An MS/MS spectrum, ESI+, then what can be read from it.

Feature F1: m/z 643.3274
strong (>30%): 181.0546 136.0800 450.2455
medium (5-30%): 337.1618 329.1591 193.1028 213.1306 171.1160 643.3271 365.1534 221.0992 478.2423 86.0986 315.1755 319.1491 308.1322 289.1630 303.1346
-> Fragments with one fitting formula: 86.0986 C5H12N+. Tentative formulas, best first: C31H51N2O10S+ (score 0.18, explains 100%). Elutes at 3.4 min.

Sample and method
Organism: Homo sapiens
Instrument: maXis
Preparation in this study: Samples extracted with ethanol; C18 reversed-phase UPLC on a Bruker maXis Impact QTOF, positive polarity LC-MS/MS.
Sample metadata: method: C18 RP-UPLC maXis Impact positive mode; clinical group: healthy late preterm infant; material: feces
